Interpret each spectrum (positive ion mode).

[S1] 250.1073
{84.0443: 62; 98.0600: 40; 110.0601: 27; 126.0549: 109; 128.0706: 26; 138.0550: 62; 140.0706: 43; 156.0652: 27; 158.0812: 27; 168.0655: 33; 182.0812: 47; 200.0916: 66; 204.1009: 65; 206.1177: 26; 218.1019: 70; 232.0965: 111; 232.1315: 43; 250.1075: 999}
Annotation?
Fragments with one fitting formula: 168.0655 C8H10NO3+, 158.0812 C7H12NO3+, 156.0652 C7H10NO3+, 140.0706 C7H10NO2+, 138.0550 C7H8NO2+, 128.0706 C6H10NO2+, 126.0549 C6H8NO2+, 110.0601 C6H8NO+, 98.0600 C5H8NO+, 84.0443 C4H6NO+. Commonly read as 84.0443 (glutamate or glutamine fragment), though other structures fit. Retention time: 1.1 min.

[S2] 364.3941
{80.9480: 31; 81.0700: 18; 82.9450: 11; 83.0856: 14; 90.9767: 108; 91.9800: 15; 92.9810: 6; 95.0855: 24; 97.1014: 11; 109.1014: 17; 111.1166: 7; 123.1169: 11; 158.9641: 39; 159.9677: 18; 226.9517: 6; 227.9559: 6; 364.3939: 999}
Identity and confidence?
Fragments with one fitting formula: 123.1169 C9H15+, 111.1166 C8H15+, 109.1014 C8H13+, 97.1014 C7H13+, 95.0855 C7H11+, 83.0856 C6H11+, 81.0700 C6H9+. Retention time: 13.1 min.

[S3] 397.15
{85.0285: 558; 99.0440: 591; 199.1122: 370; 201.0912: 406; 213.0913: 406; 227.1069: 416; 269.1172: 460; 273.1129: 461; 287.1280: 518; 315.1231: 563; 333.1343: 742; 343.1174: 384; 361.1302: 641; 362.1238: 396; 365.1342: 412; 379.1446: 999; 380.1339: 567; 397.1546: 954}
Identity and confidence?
Fragments with one fitting formula: 99.0440 C5H7O2+, 85.0285 C4H5O2+. Retention time: 3.7 min.

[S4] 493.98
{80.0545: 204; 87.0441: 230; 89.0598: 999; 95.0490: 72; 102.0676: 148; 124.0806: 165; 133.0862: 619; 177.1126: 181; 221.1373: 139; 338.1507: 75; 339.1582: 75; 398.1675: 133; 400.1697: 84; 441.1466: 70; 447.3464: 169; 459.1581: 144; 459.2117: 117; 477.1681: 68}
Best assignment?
Fragments with one fitting formula: 133.0862 C6H13O3+, 95.0490 C6H7O+, 89.0598 C4H9O2+, 87.0441 C4H7O2+. Commonly read as 133.0862 (polyethylene glycol unit), 89.0598 (polyethylene glycol unit), though other structures fit. Retention time: 6.2 min.

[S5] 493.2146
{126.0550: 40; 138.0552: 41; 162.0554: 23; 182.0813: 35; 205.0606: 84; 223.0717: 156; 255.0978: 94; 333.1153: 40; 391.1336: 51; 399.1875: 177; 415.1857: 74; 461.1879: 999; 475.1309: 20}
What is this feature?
No annotation. Retention time: 2.3 min.

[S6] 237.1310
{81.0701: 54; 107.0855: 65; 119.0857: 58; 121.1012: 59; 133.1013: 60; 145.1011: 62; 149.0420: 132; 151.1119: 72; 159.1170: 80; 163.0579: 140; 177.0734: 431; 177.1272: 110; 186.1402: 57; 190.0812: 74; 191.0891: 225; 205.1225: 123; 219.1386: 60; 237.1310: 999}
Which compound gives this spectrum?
Fragments with one fitting formula: 159.1170 C12H15+, 151.1119 C10H15O+, 145.1011 C11H13+, 133.1013 C10H13+, 121.1012 C9H13+, 119.0857 C9H11+, 107.0855 C8H11+, 81.0701 C6H9+. Retention time: 8.7 min.

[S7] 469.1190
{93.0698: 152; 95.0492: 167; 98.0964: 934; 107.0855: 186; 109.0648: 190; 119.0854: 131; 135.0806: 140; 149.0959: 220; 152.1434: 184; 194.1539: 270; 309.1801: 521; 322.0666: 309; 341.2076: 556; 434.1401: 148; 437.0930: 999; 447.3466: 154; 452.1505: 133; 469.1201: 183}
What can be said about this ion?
Fragments with one fitting formula: 152.1434 C10H18N+, 149.0959 C10H13O+, 135.0806 C9H11O+, 119.0854 C9H11+, 109.0648 C7H9O+, 107.0855 C8H11+, 98.0964 C6H12N+, 95.0492 C6H7O+, 93.0698 C7H9+. Retention time: 5.1 min.

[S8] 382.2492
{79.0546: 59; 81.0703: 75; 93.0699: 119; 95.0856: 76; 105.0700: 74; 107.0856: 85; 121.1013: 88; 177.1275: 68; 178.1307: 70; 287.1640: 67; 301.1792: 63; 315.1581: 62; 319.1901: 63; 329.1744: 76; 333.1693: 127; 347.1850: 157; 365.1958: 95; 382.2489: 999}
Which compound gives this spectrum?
Fragments with one fitting formula: 121.1013 C9H13+, 107.0856 C8H11+, 105.0700 C8H9+, 95.0856 C7H11+, 93.0699 C7H9+, 81.0703 C6H9+, 79.0546 C6H7+. Retention time: 8.2 min.

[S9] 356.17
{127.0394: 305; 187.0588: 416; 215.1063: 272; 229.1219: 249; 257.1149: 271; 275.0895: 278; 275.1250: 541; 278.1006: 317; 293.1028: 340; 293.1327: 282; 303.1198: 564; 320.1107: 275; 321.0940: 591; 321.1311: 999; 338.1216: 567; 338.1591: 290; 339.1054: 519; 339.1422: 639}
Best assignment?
Fragments with one fitting formula: 127.0394 C6H7O3+. Retention time: 3.7 min.

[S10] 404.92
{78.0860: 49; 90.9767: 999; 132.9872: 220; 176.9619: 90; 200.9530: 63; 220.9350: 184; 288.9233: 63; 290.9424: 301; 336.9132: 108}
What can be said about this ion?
Likely inorganic or metal-containing ion. (p = 0.80). Retention time: 0.6 min.

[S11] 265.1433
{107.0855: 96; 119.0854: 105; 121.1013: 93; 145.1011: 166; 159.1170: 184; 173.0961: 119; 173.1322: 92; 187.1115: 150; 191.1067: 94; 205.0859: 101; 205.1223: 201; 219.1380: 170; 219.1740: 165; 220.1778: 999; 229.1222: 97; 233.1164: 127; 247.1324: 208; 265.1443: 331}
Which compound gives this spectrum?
Fragments with one fitting formula: 173.1322 C13H17+, 159.1170 C12H15+, 145.1011 C11H13+, 121.1013 C9H13+, 119.0854 C9H11+, 107.0855 C8H11+. Retention time: 7.3 min.

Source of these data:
Source given for the study: environmental samples
Instrument: Q Exactive
Preparation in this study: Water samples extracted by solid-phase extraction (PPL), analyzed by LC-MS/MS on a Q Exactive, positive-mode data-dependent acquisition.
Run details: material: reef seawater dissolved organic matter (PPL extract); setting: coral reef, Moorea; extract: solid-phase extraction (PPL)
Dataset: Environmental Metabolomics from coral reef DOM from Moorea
